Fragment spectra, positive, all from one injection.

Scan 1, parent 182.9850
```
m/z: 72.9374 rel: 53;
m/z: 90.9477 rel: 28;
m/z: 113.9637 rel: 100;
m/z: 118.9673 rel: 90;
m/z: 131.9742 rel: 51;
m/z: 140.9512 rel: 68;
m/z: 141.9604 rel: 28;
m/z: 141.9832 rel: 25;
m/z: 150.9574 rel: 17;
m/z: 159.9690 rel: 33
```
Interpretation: Likely inorganic or metal-containing ion. Retention 314 s.

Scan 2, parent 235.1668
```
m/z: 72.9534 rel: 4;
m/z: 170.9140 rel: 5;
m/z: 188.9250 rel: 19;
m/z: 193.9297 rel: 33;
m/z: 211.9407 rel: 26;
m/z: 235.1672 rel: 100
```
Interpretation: Best ion formula, uncertain: C13H24NaO2+. This ion alone may not settle the call. Retention 323 s.

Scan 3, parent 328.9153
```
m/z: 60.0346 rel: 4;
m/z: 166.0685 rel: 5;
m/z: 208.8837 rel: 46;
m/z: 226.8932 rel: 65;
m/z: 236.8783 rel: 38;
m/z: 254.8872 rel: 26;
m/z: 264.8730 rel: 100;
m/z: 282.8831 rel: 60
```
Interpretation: Likely inorganic or metal-containing ion. Retention 329 s.

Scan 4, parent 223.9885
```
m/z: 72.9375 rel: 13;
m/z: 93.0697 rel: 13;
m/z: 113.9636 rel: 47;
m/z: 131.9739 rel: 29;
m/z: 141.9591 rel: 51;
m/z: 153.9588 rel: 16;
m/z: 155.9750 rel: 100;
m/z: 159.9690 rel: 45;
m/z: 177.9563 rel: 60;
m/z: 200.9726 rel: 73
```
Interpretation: Likely inorganic or metal-containing ion. Retention 315 s.

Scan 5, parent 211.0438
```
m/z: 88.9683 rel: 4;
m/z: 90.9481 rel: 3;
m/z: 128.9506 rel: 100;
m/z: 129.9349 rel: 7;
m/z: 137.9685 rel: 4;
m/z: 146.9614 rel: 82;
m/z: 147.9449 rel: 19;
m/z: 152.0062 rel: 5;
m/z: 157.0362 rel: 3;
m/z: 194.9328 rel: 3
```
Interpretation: Likely inorganic or metal-containing ion. Retention 330 s.

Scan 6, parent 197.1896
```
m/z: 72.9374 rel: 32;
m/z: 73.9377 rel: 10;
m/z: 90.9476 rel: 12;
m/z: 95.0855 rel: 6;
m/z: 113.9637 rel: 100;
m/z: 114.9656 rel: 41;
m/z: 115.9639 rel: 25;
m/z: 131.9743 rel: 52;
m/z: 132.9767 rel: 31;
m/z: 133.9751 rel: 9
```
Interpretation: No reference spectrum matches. Formula: undetermined. Retention 331 s.

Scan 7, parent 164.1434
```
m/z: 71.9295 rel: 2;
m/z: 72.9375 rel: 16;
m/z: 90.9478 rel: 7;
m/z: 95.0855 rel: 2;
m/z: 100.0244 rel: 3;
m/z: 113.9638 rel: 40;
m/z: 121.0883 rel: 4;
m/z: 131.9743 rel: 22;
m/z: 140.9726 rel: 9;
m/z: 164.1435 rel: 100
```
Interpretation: Likely inorganic or metal-containing ion. Retention 308 s.

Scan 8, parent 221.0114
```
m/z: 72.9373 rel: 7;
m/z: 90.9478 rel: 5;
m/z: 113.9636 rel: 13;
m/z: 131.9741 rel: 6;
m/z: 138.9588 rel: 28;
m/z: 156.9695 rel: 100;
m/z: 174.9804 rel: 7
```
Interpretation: Likely inorganic or metal-containing ion. Retention 327 s.

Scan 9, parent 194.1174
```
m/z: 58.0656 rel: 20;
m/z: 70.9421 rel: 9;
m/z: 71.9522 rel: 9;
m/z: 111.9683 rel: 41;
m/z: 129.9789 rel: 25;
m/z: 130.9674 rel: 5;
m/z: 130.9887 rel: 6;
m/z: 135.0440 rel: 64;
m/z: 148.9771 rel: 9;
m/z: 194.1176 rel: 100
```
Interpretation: Tentatively (4-carboxyphenyl)methyl-trimethylazanium, C[N+](C)(C)Cc1ccc(C(=O)O)cc1 (C11H16NO2, [M]+). Retention 316 s.

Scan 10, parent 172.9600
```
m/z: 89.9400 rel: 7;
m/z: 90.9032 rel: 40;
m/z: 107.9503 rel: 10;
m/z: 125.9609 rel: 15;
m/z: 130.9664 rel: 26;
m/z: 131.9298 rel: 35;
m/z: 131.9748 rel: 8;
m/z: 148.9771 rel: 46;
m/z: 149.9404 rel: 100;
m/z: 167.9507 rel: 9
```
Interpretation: Likely inorganic or metal-containing ion. Retention 309 s.

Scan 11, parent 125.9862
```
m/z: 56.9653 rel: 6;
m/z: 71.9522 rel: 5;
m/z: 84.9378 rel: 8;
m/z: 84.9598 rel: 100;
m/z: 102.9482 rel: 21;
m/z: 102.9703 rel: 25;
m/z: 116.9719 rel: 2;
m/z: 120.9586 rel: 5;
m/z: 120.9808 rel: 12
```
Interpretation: Likely inorganic or metal-containing ion. Retention 314 s.

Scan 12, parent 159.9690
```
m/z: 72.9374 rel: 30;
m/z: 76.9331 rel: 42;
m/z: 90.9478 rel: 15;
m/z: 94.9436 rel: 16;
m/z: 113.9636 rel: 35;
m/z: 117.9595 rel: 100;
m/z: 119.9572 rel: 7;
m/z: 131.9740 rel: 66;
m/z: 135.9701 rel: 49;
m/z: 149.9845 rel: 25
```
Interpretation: Likely inorganic or metal-containing ion. Retention 336 s.

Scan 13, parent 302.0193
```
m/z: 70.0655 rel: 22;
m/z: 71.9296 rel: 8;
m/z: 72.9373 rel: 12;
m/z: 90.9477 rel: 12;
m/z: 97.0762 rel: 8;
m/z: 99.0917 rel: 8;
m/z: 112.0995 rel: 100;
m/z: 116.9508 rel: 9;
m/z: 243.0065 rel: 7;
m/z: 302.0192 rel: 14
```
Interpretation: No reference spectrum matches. Formula: undetermined. Retention 308 s.

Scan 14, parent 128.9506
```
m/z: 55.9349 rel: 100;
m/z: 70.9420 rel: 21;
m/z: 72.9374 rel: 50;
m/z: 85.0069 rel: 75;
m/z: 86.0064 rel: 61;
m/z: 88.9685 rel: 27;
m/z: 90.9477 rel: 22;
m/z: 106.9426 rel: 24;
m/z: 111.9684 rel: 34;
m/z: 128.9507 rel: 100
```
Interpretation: Likely inorganic or metal-containing ion. Retention 335 s.

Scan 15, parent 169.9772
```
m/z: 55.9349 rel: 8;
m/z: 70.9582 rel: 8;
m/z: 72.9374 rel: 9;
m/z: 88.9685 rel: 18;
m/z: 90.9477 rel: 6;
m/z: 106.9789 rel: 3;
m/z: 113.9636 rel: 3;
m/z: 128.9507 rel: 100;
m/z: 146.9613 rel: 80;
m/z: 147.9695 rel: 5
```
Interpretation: Likely inorganic or metal-containing ion. Retention 316 s.

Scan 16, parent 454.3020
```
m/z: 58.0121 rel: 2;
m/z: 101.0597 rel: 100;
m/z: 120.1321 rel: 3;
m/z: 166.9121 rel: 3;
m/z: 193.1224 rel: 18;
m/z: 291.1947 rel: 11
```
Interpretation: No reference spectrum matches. Ranked ion formulas (unconfirmed): C21H44NO9+, score 0.25. Retention 330 s.

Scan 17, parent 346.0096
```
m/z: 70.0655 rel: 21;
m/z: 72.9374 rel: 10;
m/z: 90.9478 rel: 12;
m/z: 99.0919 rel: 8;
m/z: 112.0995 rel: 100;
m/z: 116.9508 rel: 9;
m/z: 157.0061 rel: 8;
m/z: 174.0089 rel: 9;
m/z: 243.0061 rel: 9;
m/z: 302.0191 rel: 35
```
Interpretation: Probably not a sample metabolite as such: iron adduct ion, FeC10H14N2O8+. Retention 307 s.

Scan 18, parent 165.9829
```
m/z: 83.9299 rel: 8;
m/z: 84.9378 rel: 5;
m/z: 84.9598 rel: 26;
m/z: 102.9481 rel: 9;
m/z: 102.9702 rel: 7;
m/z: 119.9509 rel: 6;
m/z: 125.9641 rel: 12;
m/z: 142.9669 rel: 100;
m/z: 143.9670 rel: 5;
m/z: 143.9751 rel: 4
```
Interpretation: Likely inorganic or metal-containing ion. Retention 323 s.

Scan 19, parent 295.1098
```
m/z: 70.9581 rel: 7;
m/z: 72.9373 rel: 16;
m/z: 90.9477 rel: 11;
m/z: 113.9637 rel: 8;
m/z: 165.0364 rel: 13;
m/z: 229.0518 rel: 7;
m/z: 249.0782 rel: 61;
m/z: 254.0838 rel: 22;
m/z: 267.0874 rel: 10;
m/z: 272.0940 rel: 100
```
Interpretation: Probably not a sample metabolite as such: iron adduct ion, FeC13H23N2O2+. Retention 327 s.

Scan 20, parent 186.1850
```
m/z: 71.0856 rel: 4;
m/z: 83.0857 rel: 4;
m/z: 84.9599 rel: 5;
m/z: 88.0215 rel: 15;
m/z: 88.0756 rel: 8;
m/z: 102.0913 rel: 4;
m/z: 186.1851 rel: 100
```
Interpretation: The ion is C11H24NO+. Retention 332 s.

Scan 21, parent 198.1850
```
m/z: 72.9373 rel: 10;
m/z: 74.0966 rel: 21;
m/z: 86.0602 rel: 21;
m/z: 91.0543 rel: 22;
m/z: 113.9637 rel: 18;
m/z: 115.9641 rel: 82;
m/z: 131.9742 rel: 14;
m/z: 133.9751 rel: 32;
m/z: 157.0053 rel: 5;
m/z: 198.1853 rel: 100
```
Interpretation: Best ion formula, uncertain: C12H24NO+. This spectrum alone may not be enough to confirm it. Retention 327 s.

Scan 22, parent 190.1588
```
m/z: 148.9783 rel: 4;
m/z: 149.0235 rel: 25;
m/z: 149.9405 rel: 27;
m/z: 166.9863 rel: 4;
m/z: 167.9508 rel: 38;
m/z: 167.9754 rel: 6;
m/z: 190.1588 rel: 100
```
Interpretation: Best ion formula, uncertain: C13H20N+. This ion alone may not settle the call. Retention 313 s.

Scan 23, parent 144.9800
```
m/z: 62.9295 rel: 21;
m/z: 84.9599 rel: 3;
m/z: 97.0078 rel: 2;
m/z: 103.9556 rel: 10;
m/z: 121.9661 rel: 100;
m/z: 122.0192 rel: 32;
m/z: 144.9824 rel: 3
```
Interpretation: Likely inorganic or metal-containing ion. Retention 337 s.

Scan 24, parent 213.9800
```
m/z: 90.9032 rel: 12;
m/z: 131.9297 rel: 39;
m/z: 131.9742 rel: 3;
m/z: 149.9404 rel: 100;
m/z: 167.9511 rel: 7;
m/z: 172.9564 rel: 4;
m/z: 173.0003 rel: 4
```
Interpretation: Likely inorganic or metal-containing ion. Retention 338 s.

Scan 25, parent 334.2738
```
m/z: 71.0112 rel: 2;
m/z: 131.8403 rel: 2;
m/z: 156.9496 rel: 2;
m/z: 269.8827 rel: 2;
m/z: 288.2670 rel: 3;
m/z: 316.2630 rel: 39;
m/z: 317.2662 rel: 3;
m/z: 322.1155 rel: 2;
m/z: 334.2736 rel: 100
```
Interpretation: The ion is C21H36NO2+. A better scan would help confirm this. Retention 312 s.
Chance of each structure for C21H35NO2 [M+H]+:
- Preubetain H, CC(O)CCCCCCCC1CC(O)C(Cc2ccccc2)N1C: 6%
- CC(O)C1CCC2C3CCC4N(C)C(=O)CCC4(C)C3CCC12C: 4%
- Preubetain I, CCC(O)CCCCCCC1CC(O)C(Cc2ccccc2)N1C: 3%
- none of these: 87%
Peak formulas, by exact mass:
- m/z 316.2630 C21H34NO+
- m/z 334.2736 C21H36NO2+ (precursor)

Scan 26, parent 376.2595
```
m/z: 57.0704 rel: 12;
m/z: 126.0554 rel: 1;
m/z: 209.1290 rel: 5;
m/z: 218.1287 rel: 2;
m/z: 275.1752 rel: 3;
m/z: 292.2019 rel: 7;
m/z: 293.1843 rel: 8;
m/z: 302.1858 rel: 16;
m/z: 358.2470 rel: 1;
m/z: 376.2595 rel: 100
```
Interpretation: Likely CC(C)(C)C(=O)Nc1cc(NC(=O)C(C)(C)C)cc(NC(=O)C(C)(C)C)c1 (C21H33N3O3, [M+H]+). Retention 321 s.
Chance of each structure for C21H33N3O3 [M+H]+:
- CC(C)(C)C(=O)Nc1cc(NC(=O)C(C)(C)C)cc(NC(=O)C(C)(C)C)c1: 75%
- none of these: 25%
Peak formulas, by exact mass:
- m/z 57.0704 C4H9+
- m/z 126.0554 C6H8NO2+
- m/z 209.1290 C11H17N2O2+
- m/z 218.1287 C12H16N3O+
- m/z 275.1752 C16H23N2O2+
- m/z 292.2019 C16H26N3O2+
- m/z 302.1858 C17H24N3O2+
- m/z 376.2595 C21H34N3O3+ (precursor)

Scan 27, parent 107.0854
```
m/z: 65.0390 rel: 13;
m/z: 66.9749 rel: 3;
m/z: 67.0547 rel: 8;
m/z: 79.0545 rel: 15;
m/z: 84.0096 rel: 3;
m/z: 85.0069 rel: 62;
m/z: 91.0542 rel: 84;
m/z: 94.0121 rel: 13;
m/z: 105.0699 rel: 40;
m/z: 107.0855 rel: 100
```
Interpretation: The ion is C8H11+. Retention 335 s.

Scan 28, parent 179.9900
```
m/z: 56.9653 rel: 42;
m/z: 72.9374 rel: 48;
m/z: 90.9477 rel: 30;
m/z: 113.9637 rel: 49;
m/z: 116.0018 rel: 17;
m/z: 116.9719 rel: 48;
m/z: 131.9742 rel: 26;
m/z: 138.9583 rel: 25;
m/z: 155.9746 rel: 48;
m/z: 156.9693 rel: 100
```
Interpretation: Likely inorganic or metal-containing ion. Retention 333 s.

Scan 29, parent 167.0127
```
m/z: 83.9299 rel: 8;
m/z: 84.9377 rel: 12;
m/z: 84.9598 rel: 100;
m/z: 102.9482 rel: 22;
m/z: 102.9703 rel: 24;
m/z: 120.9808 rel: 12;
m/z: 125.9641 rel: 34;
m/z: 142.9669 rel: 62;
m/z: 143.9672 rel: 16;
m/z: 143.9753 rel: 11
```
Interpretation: Likely inorganic or metal-containing ion. Retention 309 s.

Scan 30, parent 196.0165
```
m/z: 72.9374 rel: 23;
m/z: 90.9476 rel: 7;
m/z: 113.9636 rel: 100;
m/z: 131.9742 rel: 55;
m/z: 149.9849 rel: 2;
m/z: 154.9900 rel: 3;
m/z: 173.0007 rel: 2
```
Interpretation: Likely inorganic or metal-containing ion. Retention 332 s.

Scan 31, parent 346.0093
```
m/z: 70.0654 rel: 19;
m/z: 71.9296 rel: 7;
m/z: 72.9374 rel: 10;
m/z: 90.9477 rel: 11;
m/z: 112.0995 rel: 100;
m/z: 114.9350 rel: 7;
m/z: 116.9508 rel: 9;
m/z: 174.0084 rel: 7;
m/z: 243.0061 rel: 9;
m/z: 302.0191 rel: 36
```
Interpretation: Probably not a sample metabolite as such: iron adduct ion, FeC10H14N2O8+. Retention 337 s.

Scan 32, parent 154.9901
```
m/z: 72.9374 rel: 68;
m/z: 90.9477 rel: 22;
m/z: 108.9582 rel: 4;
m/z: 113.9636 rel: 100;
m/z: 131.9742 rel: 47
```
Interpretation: Likely inorganic or metal-containing ion. Retention 313 s.

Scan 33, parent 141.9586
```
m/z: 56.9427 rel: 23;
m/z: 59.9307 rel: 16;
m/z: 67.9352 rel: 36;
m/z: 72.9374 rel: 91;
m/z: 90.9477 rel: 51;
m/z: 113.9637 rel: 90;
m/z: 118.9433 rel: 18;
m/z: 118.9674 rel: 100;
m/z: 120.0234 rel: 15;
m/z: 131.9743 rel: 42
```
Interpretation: Likely inorganic or metal-containing ion. Retention 326 s.

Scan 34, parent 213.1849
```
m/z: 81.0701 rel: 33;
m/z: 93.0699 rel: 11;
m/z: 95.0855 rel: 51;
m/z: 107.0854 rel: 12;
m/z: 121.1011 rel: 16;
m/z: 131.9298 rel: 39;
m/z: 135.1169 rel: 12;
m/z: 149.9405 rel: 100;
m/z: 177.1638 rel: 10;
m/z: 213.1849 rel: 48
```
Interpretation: Ion C13H25O2+, likely [M+H]+ of C13H24O2; structure open. Retention 323 s.

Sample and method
Sample origin: Rattus norvegicus
Instrument: Q Exactive
Preparation in this study: Plasma extracted with methanol-water (4:1); reverse-phase C18 LC-MS/MS, positive electrospray, Q Exactive.
Material: blood plasma
Treatment: prebiotic diet
Method: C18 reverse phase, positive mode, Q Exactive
Strain: Sprague-Dawley
Time: day 60
Light cycle: circadian disruption
Extract: methanol-water (4:1)
Latitude and longitude as deposited: 40.10 N, 102.50 W
Title: ONR Primary - Rat - plasma
Keywords: GNPS, ONR, sleep, metabolomics
